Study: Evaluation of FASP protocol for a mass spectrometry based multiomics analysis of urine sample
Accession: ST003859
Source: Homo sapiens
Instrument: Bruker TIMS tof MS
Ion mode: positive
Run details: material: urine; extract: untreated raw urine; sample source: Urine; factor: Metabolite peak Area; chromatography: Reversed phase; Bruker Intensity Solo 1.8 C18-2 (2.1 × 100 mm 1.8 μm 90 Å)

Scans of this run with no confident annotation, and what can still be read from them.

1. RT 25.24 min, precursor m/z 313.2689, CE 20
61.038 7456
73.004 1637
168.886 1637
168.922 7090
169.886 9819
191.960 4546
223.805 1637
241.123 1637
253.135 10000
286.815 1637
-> Tentative composition C19H37O3+. A better scan would help confirm this. Much of the strong signal is not assigned to this ion.

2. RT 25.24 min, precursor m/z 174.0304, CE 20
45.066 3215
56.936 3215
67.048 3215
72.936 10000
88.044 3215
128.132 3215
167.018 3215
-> Reads as inorganic or metal-containing ion. A better scan would help confirm this. (p = 0.76)

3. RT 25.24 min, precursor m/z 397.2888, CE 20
43.055 4033 "C3H7+"
45.032 10000 "C2H5O+"
46.064 2957
61.040 4570
62.037 2097
85.100 2742 "C6H13+"
111.847 484
127.975 484
134.919 484
138.056 1720
158.194 484
165.091 2634 "C10H13O2+"
193.929 1990
228.898 484
249.900 484
251.742 484
252.820 484
271.149 3765 "C14H23O5+"
327.790 484
366.708 484
-> Tentative composition C23H41O5+. This ion alone may not settle the call. (p = 0.69)

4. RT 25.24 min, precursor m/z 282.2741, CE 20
55.017 3704 "C3H3O+"
57.069 10000 "C4H9+"
74.033 833
83.085 4722 "C6H11+"
86.058 3425 "C4H8NO+"
117.066 833
161.967 4443
165.010 1573
180.977 4353
206.016 3704
254.919 3333
256.261 3333 "C16H34NO+"
257.112 833
265.245 4629
270.922 833
-> Tentative composition C18H36NO+. A better scan would help confirm this. (p = 0.87)

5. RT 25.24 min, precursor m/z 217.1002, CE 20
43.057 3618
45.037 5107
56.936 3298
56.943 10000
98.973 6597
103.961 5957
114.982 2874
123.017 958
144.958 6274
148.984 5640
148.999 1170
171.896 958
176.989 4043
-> Reads as inorganic or metal-containing ion. A better scan would help confirm this. (p = 0.76)

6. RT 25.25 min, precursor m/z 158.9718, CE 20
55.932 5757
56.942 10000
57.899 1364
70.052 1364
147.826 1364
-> Reads as inorganic or metal-containing ion. (p = 0.65)

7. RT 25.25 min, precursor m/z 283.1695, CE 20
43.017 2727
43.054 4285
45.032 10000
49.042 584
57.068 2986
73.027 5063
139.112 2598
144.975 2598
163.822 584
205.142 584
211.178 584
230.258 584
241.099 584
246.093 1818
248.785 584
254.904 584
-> Fragments with one fitting formula: 73.027 C3H5O2+, 57.068 C4H9+, 45.032 C2H5O+, 43.054 C3H7+, 43.017 C2H3O+. Ranked ion formulas (unconfirmed): C19H23O2+ 0.37; C16H27O2S+ 0.17.

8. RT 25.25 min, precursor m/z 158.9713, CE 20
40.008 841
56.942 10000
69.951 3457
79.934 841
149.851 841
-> Reads as inorganic or metal-containing ion. (p = 0.65)

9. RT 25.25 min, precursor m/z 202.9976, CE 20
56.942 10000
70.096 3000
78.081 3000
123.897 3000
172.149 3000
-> Reads as inorganic or metal-containing ion. A better scan would help confirm this. (p = 0.78)

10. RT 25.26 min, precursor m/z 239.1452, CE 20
45.033 10000 "C2H5O+"
61.037 3352
92.016 486
115.980 486
116.021 486
133.089 486
211.969 486
227.246 486
-> Ion C10H23O6+, likely [M+H]+ of C10H22O6; structure open. A better scan would help confirm this. (p = 0.92).
Structure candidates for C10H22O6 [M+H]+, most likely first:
- pentaethylene glycol, OCCOCCOCCOCCOCCO, p=46%
- none of these, p=54%

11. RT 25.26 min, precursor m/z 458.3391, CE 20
45.033 10000 "C2H5O+"
54.038 616
56.897 616
62.084 616
71.085 2466 "C5H11+"
107.113 616
136.171 616
145.115 616
170.114 616
250.084 616
255.951 2944
271.150 2534 "C14H23O5+"
273.281 616
336.405 616
343.896 616
399.232 1370
406.914 616
432.235 616
-> Tentative composition C25H48NO6+. This ion alone may not settle the call. (p = 0.71)

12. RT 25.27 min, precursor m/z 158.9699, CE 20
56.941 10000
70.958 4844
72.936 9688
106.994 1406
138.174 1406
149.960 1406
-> Reads as inorganic or metal-containing ion. A better scan would help confirm this. (p = 0.78)

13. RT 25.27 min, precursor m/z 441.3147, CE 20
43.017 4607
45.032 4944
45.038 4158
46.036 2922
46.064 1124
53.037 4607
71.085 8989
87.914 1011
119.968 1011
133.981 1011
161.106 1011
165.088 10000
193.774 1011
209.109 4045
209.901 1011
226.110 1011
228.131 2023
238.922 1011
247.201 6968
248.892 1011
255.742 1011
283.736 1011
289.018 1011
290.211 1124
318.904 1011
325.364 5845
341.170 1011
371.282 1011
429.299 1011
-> Tentative composition C25H45O6+. A better scan would help confirm this. Much of the strong signal is not assigned to this ion.

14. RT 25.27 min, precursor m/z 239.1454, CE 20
45.033 10000 "C2H5O+"
55.053 6143 "C4H7+"
72.905 709
139.830 709
158.179 709
158.194 709
168.021 709
171.918 709
185.892 709
-> Likely pentaethylene glycol, OCCOCCOCCOCCOCCO (C10H22O6, [M+H]+). Likely class: Organooxygen compounds. A better scan would help confirm this. (p = 0.76).
Structure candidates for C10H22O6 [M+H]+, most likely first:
- pentaethylene glycol, OCCOCCOCCOCCOCCO, p=76%
- none of these, p=24%

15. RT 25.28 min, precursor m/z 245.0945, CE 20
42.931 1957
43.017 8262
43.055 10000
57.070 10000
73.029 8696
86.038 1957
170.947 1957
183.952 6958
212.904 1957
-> Fragments with one fitting formula: 73.029 C3H5O2+, 57.070 C4H9+, 43.055 C3H7+, 43.017 C2H3O+. Ranked ion formulas (unconfirmed): C10H17N2O3S+ 0.47.

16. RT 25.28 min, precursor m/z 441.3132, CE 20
41.040 8115 "C3H5+"
43.054 6821 "C3H7+"
43.925 1059
54.075 1059
61.038 4470
74.901 1059
87.870 1059
89.060 10000
101.022 1059 "C4H5O3+"
119.965 1059
136.050 5293
148.093 1059
159.871 1059
177.792 1059
247.214 2471
288.804 1059
292.233 3647
327.850 1059
352.908 1059
366.187 1059
366.837 1177
368.694 1059
370.144 1059
417.835 1059
430.824 1059
-> Tentative composition C25H45O6+. A better scan would help confirm this. (p = 0.73).
Structure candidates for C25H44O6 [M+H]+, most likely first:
- CCCCCCCCCc1ccc(OCCOCCOCCOCCOCCO)cc1, p=29%
- CCCCCCCCCc1ccccc1OCCOCCOCCOCCOCCO, p=4%
- none of these, p=67%
